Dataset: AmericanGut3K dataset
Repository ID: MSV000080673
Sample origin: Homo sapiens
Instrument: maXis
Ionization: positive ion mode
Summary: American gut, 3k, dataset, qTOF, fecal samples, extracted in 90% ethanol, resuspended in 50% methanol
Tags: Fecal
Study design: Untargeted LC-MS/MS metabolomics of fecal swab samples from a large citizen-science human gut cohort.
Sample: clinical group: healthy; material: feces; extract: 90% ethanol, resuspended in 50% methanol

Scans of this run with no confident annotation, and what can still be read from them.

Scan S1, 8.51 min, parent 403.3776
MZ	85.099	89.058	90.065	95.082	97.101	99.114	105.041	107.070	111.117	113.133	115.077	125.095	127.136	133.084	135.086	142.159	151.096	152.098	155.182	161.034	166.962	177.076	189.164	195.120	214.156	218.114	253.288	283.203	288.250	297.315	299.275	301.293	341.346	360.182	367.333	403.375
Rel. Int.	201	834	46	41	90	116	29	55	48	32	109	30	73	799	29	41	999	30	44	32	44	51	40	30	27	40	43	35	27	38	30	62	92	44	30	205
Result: C24H51O4+; most likely C24H50O4 as [M+H]+. No structure assigned.

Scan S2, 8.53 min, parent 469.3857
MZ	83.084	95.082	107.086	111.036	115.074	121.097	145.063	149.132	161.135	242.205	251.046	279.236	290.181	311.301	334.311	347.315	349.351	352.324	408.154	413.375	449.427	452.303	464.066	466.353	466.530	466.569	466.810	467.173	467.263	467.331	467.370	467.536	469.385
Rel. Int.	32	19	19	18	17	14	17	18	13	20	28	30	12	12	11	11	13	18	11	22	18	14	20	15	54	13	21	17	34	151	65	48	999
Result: Tentative composition C26H54NaO5+. Another ion of the same compound would help confirm this.

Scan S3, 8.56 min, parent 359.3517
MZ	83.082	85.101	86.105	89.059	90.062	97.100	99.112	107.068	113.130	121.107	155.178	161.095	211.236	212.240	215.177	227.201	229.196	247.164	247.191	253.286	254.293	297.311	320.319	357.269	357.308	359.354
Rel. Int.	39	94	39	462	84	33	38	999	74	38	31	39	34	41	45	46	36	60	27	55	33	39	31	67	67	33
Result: Composition C22H47O3+; not identified further. This scan alone may not settle the call. Some main peaks are unassigned, so the spectrum may be mixed.

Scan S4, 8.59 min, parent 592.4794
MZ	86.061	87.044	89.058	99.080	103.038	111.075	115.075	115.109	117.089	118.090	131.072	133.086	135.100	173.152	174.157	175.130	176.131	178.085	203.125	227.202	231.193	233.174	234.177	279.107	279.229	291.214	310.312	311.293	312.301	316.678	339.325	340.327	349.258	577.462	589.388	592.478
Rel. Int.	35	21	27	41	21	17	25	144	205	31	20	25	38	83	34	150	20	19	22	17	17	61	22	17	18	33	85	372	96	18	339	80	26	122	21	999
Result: Tentative composition C32H66NO8+. This scan alone may not settle the call.
Peak assignments: 592.478 = C32H66NO8+ (precursor); 349.258 = C18H37O6+; 339.325 = C22H43O2+; 311.293 = C20H39O2+; 279.229 = C18H31O2+; 279.107 = C11H19O8+; 233.174 = C12H25O4+; 115.075 = C6H11O2+; 103.038 = C4H7O3+; 99.080 = C6H11O+; 87.044 = C4H7O2+

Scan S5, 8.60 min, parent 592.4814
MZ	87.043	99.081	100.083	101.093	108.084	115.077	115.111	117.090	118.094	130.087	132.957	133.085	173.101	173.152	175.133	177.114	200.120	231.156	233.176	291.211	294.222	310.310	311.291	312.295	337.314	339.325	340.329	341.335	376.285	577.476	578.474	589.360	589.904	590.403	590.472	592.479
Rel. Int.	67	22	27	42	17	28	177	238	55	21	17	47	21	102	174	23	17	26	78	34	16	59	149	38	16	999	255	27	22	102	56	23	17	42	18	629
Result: Tentative composition C32H66NO8+. This scan alone may not settle the call.
Peak assignments: 592.479 = C32H66NO8+ (precursor); 339.325 = C22H43O2+; 310.310 = C20H40NO+; 233.176 = C12H25O4+; 175.133 = C9H19O3+; 117.090 = C6H13O2+; 115.111 = C7H15O+

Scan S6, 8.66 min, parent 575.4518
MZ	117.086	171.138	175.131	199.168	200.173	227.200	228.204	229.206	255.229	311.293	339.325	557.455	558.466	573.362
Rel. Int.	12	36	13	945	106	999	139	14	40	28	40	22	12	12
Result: [M+H]+ of C32H62O8; probably CCCCCCCCCCCC(=O)OCCOCCOCCOCCOCCOC(=O)CCCCCCCCC or a near isomer.
Ranked candidates for C32H62O8 [M+H]+: CCCCCCCCCCCC(=O)OCCOCCOCCOCCOCCOC(=O)CCCCCCCCC (71%); something else (29%)
Peak assignments: 227.200 = C14H27O2+; 199.168 = C12H23O2+

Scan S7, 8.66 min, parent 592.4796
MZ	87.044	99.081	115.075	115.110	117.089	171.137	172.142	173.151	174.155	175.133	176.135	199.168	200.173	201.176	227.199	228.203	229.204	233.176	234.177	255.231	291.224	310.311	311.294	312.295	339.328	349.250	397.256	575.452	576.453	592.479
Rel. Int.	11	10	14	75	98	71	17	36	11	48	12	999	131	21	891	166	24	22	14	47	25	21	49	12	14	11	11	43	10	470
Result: Tentative composition C32H66NO8+. Another ion of the same compound would help confirm this.
Peak assignments: 592.479 = C32H66NO8+ (precursor); 575.452 = C32H63O8+; 311.294 = C20H39O2+; 255.231 = C16H31O2+; 227.199 = C14H27O2+; 199.168 = C12H23O2+; 175.133 = C9H19O3+; 171.137 = C10H19O2+; 115.110 = C7H15O+

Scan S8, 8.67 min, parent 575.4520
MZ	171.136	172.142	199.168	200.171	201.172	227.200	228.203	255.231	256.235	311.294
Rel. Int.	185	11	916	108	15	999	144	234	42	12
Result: [M+H]+ of C32H62O8; probably CCCCCCCCCCCC(=O)OCCOCCOCCOCCOCCOC(=O)CCCCCCCCC or a near isomer.
Ranked candidates for C32H62O8 [M+H]+: CCCCCCCCCCCC(=O)OCCOCCOCCOCCOCCOC(=O)CCCCCCCCC (71%); something else (29%)
Peak assignments: 255.231 = C16H31O2+; 227.200 = C14H27O2+; 199.168 = C12H23O2+

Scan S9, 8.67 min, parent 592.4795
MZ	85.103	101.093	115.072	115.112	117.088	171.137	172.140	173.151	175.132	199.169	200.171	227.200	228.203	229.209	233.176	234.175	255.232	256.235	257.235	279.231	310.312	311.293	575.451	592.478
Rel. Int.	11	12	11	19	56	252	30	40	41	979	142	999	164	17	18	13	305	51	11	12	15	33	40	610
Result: Tentative composition C32H66NO8+. Another ion of the same compound would help confirm this.
Peak assignments: 592.478 = C32H66NO8+ (precursor); 575.451 = C32H63O8+; 255.232 = C16H31O2+; 227.200 = C14H27O2+; 199.169 = C12H23O2+; 175.132 = C9H19O3+; 171.137 = C10H19O2+

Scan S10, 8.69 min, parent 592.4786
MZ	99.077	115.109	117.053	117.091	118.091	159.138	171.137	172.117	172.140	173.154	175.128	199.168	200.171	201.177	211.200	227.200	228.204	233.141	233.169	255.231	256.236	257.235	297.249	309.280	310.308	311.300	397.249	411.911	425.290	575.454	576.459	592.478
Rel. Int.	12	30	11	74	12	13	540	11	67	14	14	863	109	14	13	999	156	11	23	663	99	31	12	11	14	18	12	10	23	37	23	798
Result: Tentative composition C32H66NO8+. Another ion of the same compound would help confirm this.
Peak assignments: 592.478 = C32H66NO8+ (precursor); 255.231 = C16H31O2+; 227.200 = C14H27O2+; 199.168 = C12H23O2+; 171.137 = C10H19O2+; 117.091 = C6H13O2+

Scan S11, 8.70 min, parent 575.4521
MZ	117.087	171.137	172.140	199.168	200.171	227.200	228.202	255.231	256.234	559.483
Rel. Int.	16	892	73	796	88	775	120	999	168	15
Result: Tentative composition C32H63O8+.
Ranked candidates for C32H62O8 [M+H]+: CCCCCCCCCCCCCC(=O)OCCOCCOCCOCCOCCOC(=O)CCCCCCC (in silico) (16%); something else (84%)
Peak assignments: 255.231 = C16H31O2+; 227.200 = C14H27O2+; 199.168 = C12H23O2+; 171.137 = C10H19O2+

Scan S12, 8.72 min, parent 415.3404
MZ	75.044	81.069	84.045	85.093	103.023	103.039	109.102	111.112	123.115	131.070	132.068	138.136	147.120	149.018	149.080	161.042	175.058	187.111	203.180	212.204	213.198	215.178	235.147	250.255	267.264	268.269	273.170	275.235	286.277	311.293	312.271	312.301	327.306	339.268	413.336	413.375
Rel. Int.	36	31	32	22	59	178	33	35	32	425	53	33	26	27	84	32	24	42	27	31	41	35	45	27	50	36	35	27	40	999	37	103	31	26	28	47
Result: Tentative composition C24H47O5+.
Peak assignments: 311.293 = C20H39O2+; 187.111 = C13H15O+; 149.080 = C6H13O4+; 131.070 = C6H11O3+; 103.039 = C4H7O3+

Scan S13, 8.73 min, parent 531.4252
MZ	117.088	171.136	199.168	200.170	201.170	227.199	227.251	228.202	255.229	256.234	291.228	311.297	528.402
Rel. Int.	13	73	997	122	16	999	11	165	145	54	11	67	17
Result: Composition C30H59O7+; not identified further. This scan alone may not settle the call.
Peak assignments: 227.199 = C14H27O2+; 199.168 = C12H23O2+

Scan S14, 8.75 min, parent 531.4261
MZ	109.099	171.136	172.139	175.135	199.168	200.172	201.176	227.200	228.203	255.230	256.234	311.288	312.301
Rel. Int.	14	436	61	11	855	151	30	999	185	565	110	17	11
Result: Tentative composition C30H59O7+.
Ranked candidates for C30H58O7 [M+H]+: CCCCCCCCCCCC(=O)OCCOCCOCCOCCOC(=O)CCCCCCCCC (48%); something else (52%)
Peak assignments: 255.230 = C16H31O2+; 227.200 = C14H27O2+; 199.168 = C12H23O2+

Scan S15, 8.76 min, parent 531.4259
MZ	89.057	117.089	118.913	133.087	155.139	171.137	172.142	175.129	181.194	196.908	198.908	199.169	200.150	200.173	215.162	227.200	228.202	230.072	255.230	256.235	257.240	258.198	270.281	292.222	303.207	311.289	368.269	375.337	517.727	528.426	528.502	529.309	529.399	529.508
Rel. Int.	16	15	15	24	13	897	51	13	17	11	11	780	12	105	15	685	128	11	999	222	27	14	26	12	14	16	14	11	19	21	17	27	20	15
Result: Tentative composition C30H59O7+.
Ranked candidates for C30H58O7 [M+H]+: CCCCCCCCCCCC(=O)OCCOCCOCCOCCOC(=O)CCCCCCCCC (48%); something else (52%)
Peak assignments: 255.230 = C16H31O2+; 227.200 = C14H27O2+; 199.169 = C12H23O2+; 171.137 = C10H19O2+

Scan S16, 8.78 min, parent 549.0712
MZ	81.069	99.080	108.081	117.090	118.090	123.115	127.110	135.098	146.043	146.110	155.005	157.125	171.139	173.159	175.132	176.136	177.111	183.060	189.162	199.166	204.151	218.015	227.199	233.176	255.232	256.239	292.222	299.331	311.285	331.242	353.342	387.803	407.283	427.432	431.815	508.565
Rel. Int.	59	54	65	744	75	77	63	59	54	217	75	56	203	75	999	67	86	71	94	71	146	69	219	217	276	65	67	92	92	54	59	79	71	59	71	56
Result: By mass alone: 108.081 C7H10N+, 81.069 C6H9+. No confident formula. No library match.
